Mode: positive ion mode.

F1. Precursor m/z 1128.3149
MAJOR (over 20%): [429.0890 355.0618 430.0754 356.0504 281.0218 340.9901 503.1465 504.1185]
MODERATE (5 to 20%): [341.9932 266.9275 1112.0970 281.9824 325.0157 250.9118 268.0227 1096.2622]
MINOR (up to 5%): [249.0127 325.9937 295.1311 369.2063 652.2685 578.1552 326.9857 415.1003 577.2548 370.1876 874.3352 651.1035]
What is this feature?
Likely siloxane background ion. A better scan would help confirm this. It comes off at 68.5 min.

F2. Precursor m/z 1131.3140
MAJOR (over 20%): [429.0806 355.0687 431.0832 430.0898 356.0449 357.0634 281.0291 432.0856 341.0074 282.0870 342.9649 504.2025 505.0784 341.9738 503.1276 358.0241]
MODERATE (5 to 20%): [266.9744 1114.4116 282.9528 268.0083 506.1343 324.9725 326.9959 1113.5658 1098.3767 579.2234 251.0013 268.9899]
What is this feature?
Likely siloxane background ion. A better scan would help confirm this. It comes off at 68.5 min.

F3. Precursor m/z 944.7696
MAJOR (over 20%): [623.5210 [C45H67O+] 599.5503 927.7914 313.2113 671.5315]
MODERATE (5 to 20%): [601.5640 311.1729 625.5415 [C38H73O6+] 909.7753]
MINOR (up to 5%): [269.1525 597.4710 293.1655 287.1555 926.9635 367.2359 385.2405 621.6215 928.7255 624.5355 600.5075 203.1646]
Identity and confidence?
Tentative composition C61H102NO6+. Class: Glycerolipids. It comes off at 68.8 min.

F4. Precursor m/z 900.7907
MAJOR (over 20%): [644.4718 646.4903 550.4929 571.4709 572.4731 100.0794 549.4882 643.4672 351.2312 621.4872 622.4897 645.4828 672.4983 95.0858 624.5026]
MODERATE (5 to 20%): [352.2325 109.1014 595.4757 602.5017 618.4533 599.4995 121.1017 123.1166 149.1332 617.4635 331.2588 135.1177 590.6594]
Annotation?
Tentative composition C57H104NO6+. What was isolated is the M+2 isotope of that ion. It comes off at 68.9 min.

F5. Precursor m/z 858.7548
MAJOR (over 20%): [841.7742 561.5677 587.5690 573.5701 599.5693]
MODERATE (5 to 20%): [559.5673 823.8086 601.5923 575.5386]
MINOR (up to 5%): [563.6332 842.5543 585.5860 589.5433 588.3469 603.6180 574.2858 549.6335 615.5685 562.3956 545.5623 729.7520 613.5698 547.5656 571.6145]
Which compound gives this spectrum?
Tentative composition C54H100NO6+. It comes off at 69.1 min.

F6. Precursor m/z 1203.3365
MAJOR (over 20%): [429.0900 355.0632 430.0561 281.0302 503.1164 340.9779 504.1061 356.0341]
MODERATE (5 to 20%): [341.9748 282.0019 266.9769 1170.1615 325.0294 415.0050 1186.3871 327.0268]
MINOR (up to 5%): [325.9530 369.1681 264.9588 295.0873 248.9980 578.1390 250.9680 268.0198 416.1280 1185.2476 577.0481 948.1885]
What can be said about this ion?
Likely siloxane background ion. A better scan would help confirm this. It comes off at 69.1 min.

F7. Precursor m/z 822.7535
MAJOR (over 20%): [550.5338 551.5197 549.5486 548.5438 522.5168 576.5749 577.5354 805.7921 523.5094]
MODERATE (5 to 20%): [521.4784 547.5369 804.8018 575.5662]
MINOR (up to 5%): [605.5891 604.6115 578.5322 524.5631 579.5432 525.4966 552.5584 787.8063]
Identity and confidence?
Tentative composition C51H100NO6+. It comes off at 69.2 min.

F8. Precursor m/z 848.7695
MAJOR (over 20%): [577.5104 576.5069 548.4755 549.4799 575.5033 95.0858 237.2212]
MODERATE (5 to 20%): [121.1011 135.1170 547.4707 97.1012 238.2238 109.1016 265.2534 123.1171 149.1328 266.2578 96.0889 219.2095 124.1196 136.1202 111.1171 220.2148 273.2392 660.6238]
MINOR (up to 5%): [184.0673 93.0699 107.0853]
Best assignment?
Ion formula C53H102NO6+; adduct and structure open. A better scan would help confirm this. It comes off at 69.2 min.

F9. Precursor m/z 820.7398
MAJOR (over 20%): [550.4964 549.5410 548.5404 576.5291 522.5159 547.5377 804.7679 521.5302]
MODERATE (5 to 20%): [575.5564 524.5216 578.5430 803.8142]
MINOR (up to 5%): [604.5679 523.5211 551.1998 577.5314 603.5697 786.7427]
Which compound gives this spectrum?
Tentative composition C51H98NO6+. It comes off at 69.3 min.

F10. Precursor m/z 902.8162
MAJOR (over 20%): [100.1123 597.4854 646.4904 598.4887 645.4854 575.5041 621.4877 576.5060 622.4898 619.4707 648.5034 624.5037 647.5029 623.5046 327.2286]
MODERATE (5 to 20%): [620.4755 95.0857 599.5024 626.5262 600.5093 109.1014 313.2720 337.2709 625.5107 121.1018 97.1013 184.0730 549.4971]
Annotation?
Tentative composition C57H108NO6+. A better scan would help confirm this. It comes off at 69.4 min.

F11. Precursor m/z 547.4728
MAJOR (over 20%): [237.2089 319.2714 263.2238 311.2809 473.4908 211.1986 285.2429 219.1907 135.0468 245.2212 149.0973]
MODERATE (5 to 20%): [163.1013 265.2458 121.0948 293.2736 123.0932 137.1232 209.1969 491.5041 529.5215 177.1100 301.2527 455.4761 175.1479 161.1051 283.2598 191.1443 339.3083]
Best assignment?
Ion formula C35H63O4+; adduct and structure open. A better scan would help confirm this. Much of the strong signal is not assigned to this ion. It comes off at 69.4 min.

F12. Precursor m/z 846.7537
MAJOR (over 20%): [575.5246 [C34H71O6+] 573.5752 829.7382 549.5319 547.5346 601.5402 [C36H73O6+]]
MODERATE (5 to 20%): [811.7651]
MINOR (up to 5%): [603.6133 577.5464 576.4777 550.1774 830.3724 602.2309 548.5775 263.2097]
Best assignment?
Tentative composition C53H100NO6+. It comes off at 69.4 min.

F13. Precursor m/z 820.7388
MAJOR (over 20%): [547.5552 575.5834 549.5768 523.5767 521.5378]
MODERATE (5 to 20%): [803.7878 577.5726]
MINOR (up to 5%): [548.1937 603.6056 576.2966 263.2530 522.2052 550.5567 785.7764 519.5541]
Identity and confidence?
Tentative composition C51H98NO6+. It comes off at 69.4 min.

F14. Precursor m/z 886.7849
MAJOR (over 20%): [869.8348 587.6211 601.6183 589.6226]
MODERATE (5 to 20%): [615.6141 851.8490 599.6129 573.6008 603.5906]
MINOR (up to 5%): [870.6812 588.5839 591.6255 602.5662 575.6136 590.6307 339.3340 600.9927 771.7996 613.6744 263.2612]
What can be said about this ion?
Tentative composition C56H104NO6+. It comes off at 69.9 min.

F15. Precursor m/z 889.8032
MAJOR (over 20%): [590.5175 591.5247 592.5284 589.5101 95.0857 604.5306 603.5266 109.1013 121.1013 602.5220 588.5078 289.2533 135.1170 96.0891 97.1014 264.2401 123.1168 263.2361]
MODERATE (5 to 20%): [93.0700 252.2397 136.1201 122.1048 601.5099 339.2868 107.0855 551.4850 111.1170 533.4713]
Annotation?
Small ions: 135.1170 C10H15+, 123.1168 C9H15+, 121.1013 C9H13+, 111.1170 C8H15+, 109.1013 C8H13+, 107.0855 C8H11+, 97.1014 C7H13+, 95.0857 C7H11+, 93.0700 C7H9+. Formula: undetermined. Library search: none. It comes off at 70.0 min.

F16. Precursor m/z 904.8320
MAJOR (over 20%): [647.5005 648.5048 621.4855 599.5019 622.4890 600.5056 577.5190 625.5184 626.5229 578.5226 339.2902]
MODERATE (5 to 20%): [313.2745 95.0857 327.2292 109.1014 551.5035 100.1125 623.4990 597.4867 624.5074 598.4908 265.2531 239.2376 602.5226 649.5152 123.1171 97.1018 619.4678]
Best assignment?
Tentative composition C57H110NO6+. A better scan would help confirm this. It comes off at 70.1 min.

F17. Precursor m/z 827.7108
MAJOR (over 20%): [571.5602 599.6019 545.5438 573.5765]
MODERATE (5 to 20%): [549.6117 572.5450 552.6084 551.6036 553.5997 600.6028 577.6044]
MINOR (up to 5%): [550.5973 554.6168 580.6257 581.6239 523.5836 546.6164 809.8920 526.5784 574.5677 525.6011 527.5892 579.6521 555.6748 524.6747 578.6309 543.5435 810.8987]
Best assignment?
Ion formula C51H96NaO6+; adduct and structure open. A better scan would help confirm this. It comes off at 70.1 min.

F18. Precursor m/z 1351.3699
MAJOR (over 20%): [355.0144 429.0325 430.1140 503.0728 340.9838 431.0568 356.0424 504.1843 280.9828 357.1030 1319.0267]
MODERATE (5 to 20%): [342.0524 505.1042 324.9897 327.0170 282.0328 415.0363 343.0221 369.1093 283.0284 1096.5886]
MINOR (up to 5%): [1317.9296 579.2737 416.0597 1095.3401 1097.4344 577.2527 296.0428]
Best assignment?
Likely siloxane background ion. A better scan would help confirm this. It comes off at 70.1 min.

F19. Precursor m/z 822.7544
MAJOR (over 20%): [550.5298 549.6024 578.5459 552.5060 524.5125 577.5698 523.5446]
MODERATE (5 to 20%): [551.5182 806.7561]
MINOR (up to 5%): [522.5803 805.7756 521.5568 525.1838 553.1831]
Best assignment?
Tentative composition C51H100NO6+. It comes off at 70.2 min.

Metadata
Sample origin: Mus musculus
Instrument: LTQ Orbitrap Velos Pro
This injection: material: lung; method: lipidomics LC-MS/MS positive mode, LTQ Orbitrap Velos Pro; time: 7 days; treatment: mock inoculation (PBS)
Data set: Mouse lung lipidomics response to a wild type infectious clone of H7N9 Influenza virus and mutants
Tags: omics, lipidomics, H7N9
MassIVE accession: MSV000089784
